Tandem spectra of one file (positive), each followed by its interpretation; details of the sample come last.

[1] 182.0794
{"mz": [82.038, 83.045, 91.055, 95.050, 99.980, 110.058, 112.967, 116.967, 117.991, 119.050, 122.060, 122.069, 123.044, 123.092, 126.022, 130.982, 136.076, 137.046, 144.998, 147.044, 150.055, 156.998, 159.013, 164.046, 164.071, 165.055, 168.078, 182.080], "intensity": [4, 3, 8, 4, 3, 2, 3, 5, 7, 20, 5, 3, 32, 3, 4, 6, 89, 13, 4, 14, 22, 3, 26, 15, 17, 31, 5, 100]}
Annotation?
Tentative composition C7H13NNaO3+. Another ion of the same compound would help confirm this. Retention time: 0.7 min.

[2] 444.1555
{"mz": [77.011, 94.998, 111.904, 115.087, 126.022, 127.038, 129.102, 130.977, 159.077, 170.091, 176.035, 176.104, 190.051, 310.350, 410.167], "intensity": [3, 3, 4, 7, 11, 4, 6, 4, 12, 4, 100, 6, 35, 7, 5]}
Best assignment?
Candidate ion formulas, none certain: C25H22N3O5+, score 0.60. Top candidate: [M+H]+ of C25H21N3O5. If C25H22N3O5+: peaks explained: 190.051 C10H8NO3+, 176.035 C9H6NO3+, 159.077 C6H11N2O3+, 127.038 C6H7O3+, 115.087 C5H11N2O+. Retention time: 0.7 min.

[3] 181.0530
{"mz": [79.022, 81.001, 81.034, 82.042, 83.050, 85.029, 87.045, 93.070, 99.045, 100.052, 105.037, 107.050, 111.969, 116.992, 117.055, 121.065, 128.951, 145.032, 146.962, 149.060, 163.042, 181.053], "intensity": [2, 1, 40, 20, 1, 2, 1, 4, 31, 2, 2, 1, 3, 1, 12, 9, 3, 1, 1, 5, 100, 66], "label": ["", "", "C5H5O+", "", "", "", "", "", "C5H7O2+ (CH6O2S lost)", "", "", "", "", "", "C5H9O3+ (CH4OS lost)", "", "", "", "", "", "C6H11O3S+ (H2O lost)", "precursor"]}
What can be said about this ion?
Tentative composition C6H13O4S+. The call may need more than this one scan. Confidence 0.83. Retention time: 0.8 min.

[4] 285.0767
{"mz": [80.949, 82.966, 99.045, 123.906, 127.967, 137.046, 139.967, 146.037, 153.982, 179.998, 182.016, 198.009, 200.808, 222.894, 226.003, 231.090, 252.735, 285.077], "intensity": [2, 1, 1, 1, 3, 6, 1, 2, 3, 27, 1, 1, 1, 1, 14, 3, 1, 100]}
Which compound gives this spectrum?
Neutral losses: C3H9N to 226.003. Low-mass fragments fit 137.046 C5H5N4O+, 99.045 C5H7O2+. Retention time: 0.8 min.

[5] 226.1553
{"mz": [75.060, 81.070, 84.960, 90.977, 91.054, 99.081, 99.120, 105.953, 106.065, 108.081, 114.956, 117.980, 120.081, 131.086, 143.959, 143.997, 148.112, 149.096, 161.945, 161.970, 162.008, 166.123, 176.044, 184.133, 190.134, 192.912, 208.144, 226.155], "intensity": [1, 3, 3, 7, 2, 2, 1, 1, 2, 2, 2, 3, 2, 3, 2, 2, 13, 2, 3, 4, 3, 61, 1, 47, 2, 2, 6, 100], "label": ["", "C6H9+", "", "", "", "", "", "", "", "", "", "", "", "C10H11+ (CH9N3O2 lost)", "", "", "C10H14N+ (CH6N2O2 lost)", "", "", "", "", "C10H16NO+ (CH4N2O lost)", "", "C10H18NO2+ (CH2N2 lost)", "C11H16N3+ (2 H2O lost)", "", "C11H18N3O+ (H2O lost)", "precursor"]}
What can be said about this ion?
C11H20N3O2+; most likely C11H19N3O2 as [M+H]+. No structure assigned. Confidence 0.82. Retention time: 1.5 min.

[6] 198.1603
{"mz": [86.974, 91.055, 93.070, 95.086, 105.070, 105.955, 106.065, 112.976, 115.965, 126.956, 133.950, 138.128, 144.966, 151.961, 156.138, 156.966, 180.150, 181.101, 198.160], "intensity": [3, 100, 2, 3, 1, 2, 4, 2, 3, 16, 7, 34, 3, 2, 82, 5, 4, 7, 62], "label": ["", "C7H7+", "", "", "", "", "C7H8N+ (C3H12N2O lost)", "", "", "", "", "C9H16N+ (CH4N2O lost)", "", "", "C9H18NO+ (CH2N2 lost)", "", "C10H18N3+ (H2O lost)", "", "precursor"]}
Annotation?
Tentative composition C10H20N3O+. Confidence 0.69. Retention time: 3.0 min.
Chance of each structure for C10H19N3O [M+H]+: N=C(N)N1CC2CCCCC2(CO)C1, p=10% | 4-(hydroxymethyl)-2-azaspiro[4.4]nonane-2-carboximidamide, N=C(N)N1CC(CO)C2(CCCC2)C1, p=5% | COCC12CCCC1CN(C(=N)N)C2, p=3% | none of these, p=82%

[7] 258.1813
{"mz": [99.081, 110.072, 131.107, 138.128, 139.112, 156.138, 166.123, 167.107, 170.129, 180.150, 181.134, 184.133, 198.161, 199.133, 208.145, 209.129, 226.155, 258.181], "intensity": [27, 2, 7, 12, 2, 11, 12, 8, 6, 9, 17, 13, 4, 8, 14, 1, 100, 44], "label": ["C6H11O+", "", "C7H15O2+", "C9H16N+", "", "C9H18NO+", "C10H16NO+ (C2H8N2O2 lost)", "C10H15O2+ (C2H9N3O lost)", "C8H16N3O+ (C4H8O2 lost)", "C10H18N3+ (C2H6O3 lost)", "C10H17N2O+ (C2H7NO2 lost)", "C10H18NO2+ (C2H6N2O lost)", "", "C11H19O3+ (CH5N3 lost)", "C11H18N3O+ (CH6O2 lost)", "", "C11H20N3O2+ (CH4O lost)", "precursor"]}
Annotation?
C12H24N3O3+; most likely C12H23N3O3 as [M+H]+. No structure assigned. Confidence 0.75. Retention time: 3.2 min.

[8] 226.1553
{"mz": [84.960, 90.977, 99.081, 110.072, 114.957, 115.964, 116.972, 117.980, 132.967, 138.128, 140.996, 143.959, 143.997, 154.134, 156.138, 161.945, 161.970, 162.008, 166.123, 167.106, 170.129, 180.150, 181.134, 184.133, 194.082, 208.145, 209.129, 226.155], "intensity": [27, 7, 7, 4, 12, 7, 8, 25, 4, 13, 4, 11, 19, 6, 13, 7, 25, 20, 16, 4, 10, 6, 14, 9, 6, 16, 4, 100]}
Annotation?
Composition C11H20N3O2+; not identified further. A better scan would help confirm this. Retention time: 3.2 min.

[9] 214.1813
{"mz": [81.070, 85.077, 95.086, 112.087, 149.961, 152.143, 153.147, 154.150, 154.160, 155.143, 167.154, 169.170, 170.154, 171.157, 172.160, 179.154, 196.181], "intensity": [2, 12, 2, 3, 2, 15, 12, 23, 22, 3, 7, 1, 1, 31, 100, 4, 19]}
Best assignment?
Neutral losses: C2H4O2 to 154.160. Low-mass fragments fit 154.160 C10H20N+, 152.143 C10H18N+. Retention time: 3.3 min.

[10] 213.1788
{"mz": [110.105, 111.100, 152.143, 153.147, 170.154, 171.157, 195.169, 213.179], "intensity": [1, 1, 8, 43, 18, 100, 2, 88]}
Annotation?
Composition C11H22N3O+; not identified further. The selected precursor is its M+1 isotope peak. Retention time: 3.4 min.

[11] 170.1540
{"mz": [79.055, 82.066, 87.945, 87.956, 93.070, 96.081, 105.955, 107.086, 109.102, 110.068, 110.097, 110.105, 112.084, 113.964, 123.966, 124.076, 124.112, 127.113, 128.070, 128.116, 128.971, 145.017, 146.982, 147.033, 152.071, 152.143, 163.028, 170.154], "intensity": [4, 4, 10, 4, 6, 6, 7, 3, 13, 3, 7, 5, 6, 5, 7, 3, 6, 3, 3, 6, 43, 8, 35, 3, 5, 100, 3, 41], "label": ["", "", "", "", "C7H9+ (C3H11NO lost)", "C6H10N+ (C4H10O lost)", "", "", "C8H13+ (C2H7NO lost)", "", "C7H12N+ (C3H8O lost)", "", "", "", "", "", "C8H14N+ (C2H6O lost)", "", "", "", "", "", "", "", "", "C10H18N+ (H2O lost)", "", "precursor"]}
Annotation?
C10H20NO+; most likely C10H19NO as [M+H]+. No structure assigned. Confidence 0.81. Retention time: 3.4 min.

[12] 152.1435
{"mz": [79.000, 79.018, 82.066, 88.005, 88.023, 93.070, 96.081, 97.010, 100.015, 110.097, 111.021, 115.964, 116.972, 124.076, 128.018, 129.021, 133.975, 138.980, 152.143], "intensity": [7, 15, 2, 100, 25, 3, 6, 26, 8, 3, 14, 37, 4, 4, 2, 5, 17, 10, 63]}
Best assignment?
Composition C10H18N+; not identified further. Another ion of the same compound would help confirm this. Some main peaks are unassigned, so the spectrum may be mixed. Retention time: 3.5 min.

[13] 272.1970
{"mz": [75.045, 79.055, 93.070, 95.086, 97.065, 107.086, 121.102, 126.067, 138.128, 149.096, 153.128, 157.086, 164.118, 166.123, 180.138, 180.150, 181.122, 183.137, 184.145, 190.133, 196.144, 198.149, 208.144, 213.149, 222.160, 240.171, 254.186, 272.197], "intensity": [2, 4, 5, 2, 3, 2, 5, 2, 10, 2, 3, 3, 2, 11, 3, 20, 7, 2, 5, 2, 2, 16, 42, 79, 10, 100, 3, 78], "label": ["", "C6H7+", "C7H9+", "", "", "", "C9H13+", "", "C9H16N+", "", "", "", "", "C10H16NO+", "", "C10H18N3+ (C3H8O3 lost)", "C11H17O2+ (C2H9N3O lost)", "", "C9H18N3O+ (C4H8O2 lost)", "", "", "C11H20NO2+ (C2H6N2O lost)", "C11H18N3O+ (C2H8O2 lost)", "C12H21O3+ (CH5N3 lost)", "C12H20N3O+ (CH6O2 lost)", "C12H22N3O2+ (CH4O lost)", "", "precursor"]}
Best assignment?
Tentative composition C13H26N3O3+. The call may need more than this one scan. Confidence 0.72. Retention time: 3.6 min.

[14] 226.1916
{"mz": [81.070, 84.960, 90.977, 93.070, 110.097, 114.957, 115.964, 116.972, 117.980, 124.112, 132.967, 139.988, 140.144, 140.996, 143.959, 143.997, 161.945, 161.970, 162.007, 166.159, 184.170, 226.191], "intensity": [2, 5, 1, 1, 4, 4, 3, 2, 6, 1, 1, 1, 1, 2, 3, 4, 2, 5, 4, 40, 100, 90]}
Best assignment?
Low-mass fragments fit 166.159 C11H20N+. Candidate ion formulas, none certain: C12H24N3O+, score 0.30. Retention time: 3.6 min.

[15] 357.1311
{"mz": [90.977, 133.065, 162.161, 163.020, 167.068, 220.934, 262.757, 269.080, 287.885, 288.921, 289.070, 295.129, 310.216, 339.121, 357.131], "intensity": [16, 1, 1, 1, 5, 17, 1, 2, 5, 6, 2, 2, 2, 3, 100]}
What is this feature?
Composition C18H22NaO6+; not identified further. Another ion of the same compound would help confirm this. Retention time: 3.7 min.

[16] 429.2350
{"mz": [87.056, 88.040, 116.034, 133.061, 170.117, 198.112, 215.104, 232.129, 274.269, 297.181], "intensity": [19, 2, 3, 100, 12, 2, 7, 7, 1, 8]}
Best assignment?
Low-mass fragments fit 87.056 C3H7N2O+. Candidate ion formulas, none certain: C19H33N4O7+, score 0.14. Retention time: 3.7 min.

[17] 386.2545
{"mz": [79.055, 81.034, 81.071, 86.097, 91.055, 93.070, 95.050, 95.086, 105.070, 107.086, 109.065, 117.070, 119.086, 121.101, 123.081, 129.070, 131.086, 133.065, 143.086, 149.096, 151.076, 157.101, 167.107, 171.117, 199.113, 203.107], "intensity": [14, 2, 3, 2, 3, 10, 1, 1, 10, 100, 2, 1, 2, 9, 4, 2, 7, 1, 1, 71, 1, 1, 31, 1, 1, 1], "label": ["C6H7+", "", "", "", "", "C7H9+", "", "", "C8H9+", "C8H11+", "", "", "", "C9H13+", "C8H11O+", "", "C10H11+", "", "", "C10H13O+", "", "", "C10H15O2+", "", "", ""]}
Best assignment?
C20H36NO6+; most likely C10H16O3 as [2M+NH4]+. No structure assigned. Another ion of the same compound would help confirm this. Confidence 0.80. Retention time: 4.0 min.

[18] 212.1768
{"mz": [79.055, 81.070, 83.086, 88.953, 93.070, 96.081, 107.086, 109.101, 110.097, 129.979, 147.990, 149.132, 152.143, 166.159, 167.155, 170.154, 212.176], "intensity": [1, 1, 1, 8, 2, 1, 1, 1, 2, 1, 1, 2, 44, 2, 1, 100, 78], "label": ["", "", "", "", "", "", "", "", "", "", "", "", "C10H18N+ (CH4N2O lost)", "", "", "C10H20NO+ (CH2N2 lost)", "precursor"]}
Best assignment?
C11H22N3O+; most likely C11H21N3O as [M+H]+. No structure assigned. Confidence 0.81. Retention time: 4.1 min.

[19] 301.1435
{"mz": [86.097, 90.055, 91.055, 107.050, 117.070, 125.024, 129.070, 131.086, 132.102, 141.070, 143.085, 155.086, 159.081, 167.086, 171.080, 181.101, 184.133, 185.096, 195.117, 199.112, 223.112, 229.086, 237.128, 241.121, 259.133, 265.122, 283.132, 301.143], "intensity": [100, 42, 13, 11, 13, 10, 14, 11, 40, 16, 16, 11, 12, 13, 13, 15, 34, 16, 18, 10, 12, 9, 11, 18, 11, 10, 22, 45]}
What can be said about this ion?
Neutral losses: C2H2O to 259.133, CH2O2 + H2O to 237.128, C6H10O4 to 155.086. Low-mass fragments fit 155.086 C12H11+, 143.085 C11H11+, 141.070 C11H9+, 131.086 C10H11+, 129.070 C10H9+, 125.024 C6H5O3+, 117.070 C9H9+, 107.050 C7H7O+, 91.055 C7H7+, 90.055 C3H8NO2+, 86.097 C5H12N+. Often a marker: 86.097 (leucine or isoleucine immonium); isomers are possible. Retention time: 4.2 min.

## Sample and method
Organism: Stachytarpheta cayennensis
Instrument: Q Exactive
Preparation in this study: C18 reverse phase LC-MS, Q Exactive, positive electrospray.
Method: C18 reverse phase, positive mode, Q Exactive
Material: plant
Extract: methanol-water (4:1)
Latitude and longitude as deposited: 21.64 N, 158.07 W
Title: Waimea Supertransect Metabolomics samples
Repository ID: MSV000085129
